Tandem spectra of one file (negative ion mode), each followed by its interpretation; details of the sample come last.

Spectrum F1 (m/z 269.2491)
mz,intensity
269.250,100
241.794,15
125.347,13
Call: Ion formula C17H33O2-; adduct and structure open. This scan alone may not settle the call. It comes off at 627 s. CE 40.

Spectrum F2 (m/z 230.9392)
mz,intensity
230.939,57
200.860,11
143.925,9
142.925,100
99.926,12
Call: Reads as inorganic or metal-containing ion. It comes off at 634 s. CE 40.

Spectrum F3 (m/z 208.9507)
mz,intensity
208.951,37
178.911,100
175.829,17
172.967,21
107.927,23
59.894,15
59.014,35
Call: Reads as inorganic or metal-containing ion. This scan alone may not settle the call. It comes off at 614 s. CE 40.

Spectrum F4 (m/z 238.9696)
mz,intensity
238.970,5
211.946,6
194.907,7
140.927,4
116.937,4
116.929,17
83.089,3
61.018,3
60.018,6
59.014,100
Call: Candidate ion formulas, none certain: C6H7O6S2- 0.60. If right, neutral C6H8O6S2, [M-H]-. It comes off at 621 s. CE 40.

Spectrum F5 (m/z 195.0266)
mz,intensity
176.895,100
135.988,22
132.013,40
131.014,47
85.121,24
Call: Reads as inorganic or metal-containing ion. This scan alone may not settle the call. The spectrum may be mixed. It comes off at 633 s. CE 40.

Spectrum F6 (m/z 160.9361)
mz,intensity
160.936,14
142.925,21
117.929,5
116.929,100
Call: Reads as inorganic or metal-containing ion. It comes off at 622 s. CE 40.

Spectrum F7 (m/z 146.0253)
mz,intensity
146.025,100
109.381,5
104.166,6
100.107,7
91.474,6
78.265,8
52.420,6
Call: Best ion formula, uncertain: C8H4NO2-. This scan alone may not settle the call. It comes off at 632 s. CE 40.

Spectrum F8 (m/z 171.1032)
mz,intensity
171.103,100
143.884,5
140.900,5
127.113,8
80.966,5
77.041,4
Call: Ion formula C9H15O3-; adduct and structure open. It comes off at 619 s. CE 40.

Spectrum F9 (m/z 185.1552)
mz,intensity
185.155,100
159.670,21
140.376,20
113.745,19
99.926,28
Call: Best ion formula, uncertain: C11H21O2-. This scan alone may not settle the call. It comes off at 625 s. CE 40.

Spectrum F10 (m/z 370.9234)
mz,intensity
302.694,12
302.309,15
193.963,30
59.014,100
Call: Reads as inorganic or metal-containing ion. This scan alone may not settle the call. It comes off at 626 s. CE 40.

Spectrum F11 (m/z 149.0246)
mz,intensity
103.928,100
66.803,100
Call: Best ion formula, uncertain: C8H5O3-. This scan alone may not settle the call. Much of the strong signal is not assigned to this ion. The spectrum may be mixed. It comes off at 628 s. CE 40.

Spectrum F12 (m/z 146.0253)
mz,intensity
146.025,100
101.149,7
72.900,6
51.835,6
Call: Best ion formula, uncertain: C8H4NO2-. This scan alone may not settle the call. It comes off at 622 s. CE 40.

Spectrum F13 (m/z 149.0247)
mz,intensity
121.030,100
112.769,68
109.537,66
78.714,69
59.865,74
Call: Best ion formula, uncertain: C8H5O3-. This scan alone may not settle the call. Much of the strong signal is not assigned to this ion. It comes off at 617 s. CE 40.

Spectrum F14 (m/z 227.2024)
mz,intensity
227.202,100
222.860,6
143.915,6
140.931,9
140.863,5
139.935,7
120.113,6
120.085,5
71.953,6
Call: Best ion formula, uncertain: C14H27O2-. It comes off at 625 s. CE 40.

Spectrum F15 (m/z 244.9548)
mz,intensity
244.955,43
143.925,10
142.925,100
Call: Reads as inorganic or metal-containing ion. It comes off at 627 s. CE 40.

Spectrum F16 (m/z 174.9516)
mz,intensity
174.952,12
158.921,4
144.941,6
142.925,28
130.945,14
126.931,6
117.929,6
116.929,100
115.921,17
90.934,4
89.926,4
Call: Reads as inorganic or metal-containing ion. It comes off at 619 s. CE 40.

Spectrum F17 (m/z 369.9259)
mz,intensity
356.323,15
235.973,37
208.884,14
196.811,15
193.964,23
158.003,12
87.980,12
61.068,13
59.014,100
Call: Reads as inorganic or metal-containing ion. This scan alone may not settle the call. It comes off at 616 s. CE 40.

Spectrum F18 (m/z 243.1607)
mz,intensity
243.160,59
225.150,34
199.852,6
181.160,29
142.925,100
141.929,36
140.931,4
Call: Ion formula C13H23O4-; adduct and structure open. It comes off at 636 s. CE 40.

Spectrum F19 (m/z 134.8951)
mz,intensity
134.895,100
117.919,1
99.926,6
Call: Reads as inorganic or metal-containing ion. This scan alone may not settle the call. It comes off at 629 s. CE 40.

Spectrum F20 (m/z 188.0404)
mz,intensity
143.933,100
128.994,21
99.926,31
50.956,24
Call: Reads as inorganic or metal-containing ion. It comes off at 629 s. CE 40.

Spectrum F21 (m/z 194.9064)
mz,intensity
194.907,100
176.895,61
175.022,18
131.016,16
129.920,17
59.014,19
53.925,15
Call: Precursor loses H2O to 176.895. The spectrum may be mixed. It comes off at 614 s. CE 40.

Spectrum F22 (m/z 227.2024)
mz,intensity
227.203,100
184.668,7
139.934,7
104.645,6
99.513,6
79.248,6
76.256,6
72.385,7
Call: Ion formula C14H27O2-; adduct and structure open. This scan alone may not settle the call. It comes off at 636 s. CE 40.

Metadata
Organism or sample type: Mus musculus
MS platform: Thermo Q Exactive HF hybrid Orbitrap
Run details: genotype: FMR1 knockout; material: anterior cingulate cortex; sample source: Anterior Cingulate Cortex; chromatography: Reversed phase; Thermo Hypersil GOLD aQ (100 x 2.1mm,1.9um); treatment: KO
Study: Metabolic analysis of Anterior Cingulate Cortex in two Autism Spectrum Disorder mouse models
